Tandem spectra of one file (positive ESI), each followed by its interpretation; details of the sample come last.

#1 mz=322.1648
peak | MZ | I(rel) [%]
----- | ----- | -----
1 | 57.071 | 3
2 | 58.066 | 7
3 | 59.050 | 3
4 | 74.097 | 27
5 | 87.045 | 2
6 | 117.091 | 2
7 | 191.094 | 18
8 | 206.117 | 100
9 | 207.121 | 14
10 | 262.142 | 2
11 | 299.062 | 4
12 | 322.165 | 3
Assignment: Best ion formula, uncertain: C17H24NO5+. Confidence 0.68. tR 1.8 min.
Peak assignments: 58.066 C3H8N+ | 74.097 C4H12N+ | 191.094 C11H13NO2+• | 206.117 C12H16NO2+ | 322.165 precursor

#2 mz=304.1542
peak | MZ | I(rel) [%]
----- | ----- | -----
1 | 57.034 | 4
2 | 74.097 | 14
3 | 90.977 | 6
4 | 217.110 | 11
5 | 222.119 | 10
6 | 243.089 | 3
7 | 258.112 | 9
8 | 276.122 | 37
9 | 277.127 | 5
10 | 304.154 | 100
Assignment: The ion is C17H22NO4+. tR 1.8 min.

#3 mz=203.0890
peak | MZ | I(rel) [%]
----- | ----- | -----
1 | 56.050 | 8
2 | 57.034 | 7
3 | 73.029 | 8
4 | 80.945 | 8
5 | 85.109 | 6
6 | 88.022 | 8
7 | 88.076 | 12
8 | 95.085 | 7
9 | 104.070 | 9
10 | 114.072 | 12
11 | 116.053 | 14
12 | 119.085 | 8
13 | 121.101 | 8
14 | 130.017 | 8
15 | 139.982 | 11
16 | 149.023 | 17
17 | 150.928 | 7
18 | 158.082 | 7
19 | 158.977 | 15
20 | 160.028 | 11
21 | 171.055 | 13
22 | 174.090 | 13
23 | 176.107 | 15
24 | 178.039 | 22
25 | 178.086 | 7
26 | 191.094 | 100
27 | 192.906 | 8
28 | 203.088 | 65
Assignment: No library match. No confident formula. tR 1.8 min.

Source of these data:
Acquired on: Q Exactive HF
Preparation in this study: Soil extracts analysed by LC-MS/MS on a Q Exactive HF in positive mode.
Sample metadata: run type: pooled QC
Data set: Tuebingen Forest Soil Meta-Metabolome
Accession: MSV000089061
